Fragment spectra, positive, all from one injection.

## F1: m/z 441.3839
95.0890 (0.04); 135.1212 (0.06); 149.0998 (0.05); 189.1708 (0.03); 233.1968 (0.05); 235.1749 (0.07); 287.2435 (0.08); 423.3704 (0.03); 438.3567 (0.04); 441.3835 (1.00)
Losses from the precursor: H2O to 423.3704. RT = 8.9 min

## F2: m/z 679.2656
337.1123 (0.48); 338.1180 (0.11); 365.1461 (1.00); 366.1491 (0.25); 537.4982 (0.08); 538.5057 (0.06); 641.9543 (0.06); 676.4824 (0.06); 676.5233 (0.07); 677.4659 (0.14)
Candidate ion formulas, none certain: C33H43O15+ 0.10. RT = 8.6 min

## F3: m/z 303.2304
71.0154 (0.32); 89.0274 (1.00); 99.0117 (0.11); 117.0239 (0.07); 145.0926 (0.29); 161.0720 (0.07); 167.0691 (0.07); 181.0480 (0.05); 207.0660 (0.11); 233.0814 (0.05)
Tentative composition C18H32NaO2+. This ion alone may not settle the call. Much of the strong signal is not assigned to this ion. RT = 7.4 min

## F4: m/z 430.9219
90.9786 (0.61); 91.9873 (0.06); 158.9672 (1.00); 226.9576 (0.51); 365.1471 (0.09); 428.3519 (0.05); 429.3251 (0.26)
Reads as inorganic or metal-containing ion. (p = 0.80). RT = 10.4 min

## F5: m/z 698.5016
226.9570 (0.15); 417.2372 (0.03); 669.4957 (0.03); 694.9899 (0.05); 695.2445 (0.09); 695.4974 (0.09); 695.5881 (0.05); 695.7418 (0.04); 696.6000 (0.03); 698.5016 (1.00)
Reads as inorganic or metal-containing ion. A better scan would help confirm this. (p = 0.76). RT = 10.3 min

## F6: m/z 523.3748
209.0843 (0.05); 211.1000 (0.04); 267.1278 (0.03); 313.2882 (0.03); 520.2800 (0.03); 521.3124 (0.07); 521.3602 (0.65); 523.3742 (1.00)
Candidate ion formulas, none certain: C29H51N2O6+ 0.10. RT = 8.6 min

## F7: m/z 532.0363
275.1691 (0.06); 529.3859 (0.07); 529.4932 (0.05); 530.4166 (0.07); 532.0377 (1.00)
Reads as inorganic or metal-containing ion. A better scan would help confirm this. (p = 0.74). RT = 9.6 min

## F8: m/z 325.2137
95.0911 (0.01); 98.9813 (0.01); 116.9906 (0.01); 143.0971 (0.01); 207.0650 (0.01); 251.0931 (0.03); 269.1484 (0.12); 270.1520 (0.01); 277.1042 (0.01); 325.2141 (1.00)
Candidate ion formulas, none certain: C15H34O5P+ 0.12. Losses from the precursor: C4H8 to 269.1484. RT = 7.4 min

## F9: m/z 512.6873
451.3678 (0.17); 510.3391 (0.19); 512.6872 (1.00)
Reads as inorganic or metal-containing ion. A better scan would help confirm this. (p = 0.78). RT = 9.5 min

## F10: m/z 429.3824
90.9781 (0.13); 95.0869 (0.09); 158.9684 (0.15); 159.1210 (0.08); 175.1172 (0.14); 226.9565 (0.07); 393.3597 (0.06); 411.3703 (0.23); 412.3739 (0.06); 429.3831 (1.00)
Losses from the precursor: H2O to 411.3703, 2 H2O to 393.3597. Small ions: 95.0869 C7H11+. RT = 9.4 min

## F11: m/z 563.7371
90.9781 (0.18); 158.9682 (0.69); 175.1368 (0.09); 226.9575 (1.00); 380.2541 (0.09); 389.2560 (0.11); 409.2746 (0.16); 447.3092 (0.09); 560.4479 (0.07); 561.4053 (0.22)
Reads as inorganic or metal-containing ion. (p = 0.80). RT = 10.1 min

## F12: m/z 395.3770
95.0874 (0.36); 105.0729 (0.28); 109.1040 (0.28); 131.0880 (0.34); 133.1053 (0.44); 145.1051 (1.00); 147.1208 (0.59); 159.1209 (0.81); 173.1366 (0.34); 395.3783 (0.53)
Small ions: 95.0874 C7H11+. RT = 9.2 min

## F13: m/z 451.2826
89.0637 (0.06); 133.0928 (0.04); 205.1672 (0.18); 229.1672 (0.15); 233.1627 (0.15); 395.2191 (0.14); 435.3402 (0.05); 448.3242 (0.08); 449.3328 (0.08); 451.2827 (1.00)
Losses from the precursor: C4H8 to 395.2191. RT = 7.8 min

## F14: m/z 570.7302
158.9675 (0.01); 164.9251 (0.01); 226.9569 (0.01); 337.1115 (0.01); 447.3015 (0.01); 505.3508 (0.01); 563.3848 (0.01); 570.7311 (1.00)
Reads as inorganic or metal-containing ion. A better scan would help confirm this. (p = 0.73). RT = 10.1 min

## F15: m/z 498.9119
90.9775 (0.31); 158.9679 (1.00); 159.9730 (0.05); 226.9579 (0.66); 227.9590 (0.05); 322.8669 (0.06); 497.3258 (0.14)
Reads as inorganic or metal-containing ion. (p = 0.80). RT = 10.0 min

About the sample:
Organism: Homo sapiens
Mass spectrometer: impact
Preparation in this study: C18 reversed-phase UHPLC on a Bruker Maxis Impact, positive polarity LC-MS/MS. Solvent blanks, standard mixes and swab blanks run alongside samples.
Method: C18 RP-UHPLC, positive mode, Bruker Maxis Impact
Material: Stool
Study: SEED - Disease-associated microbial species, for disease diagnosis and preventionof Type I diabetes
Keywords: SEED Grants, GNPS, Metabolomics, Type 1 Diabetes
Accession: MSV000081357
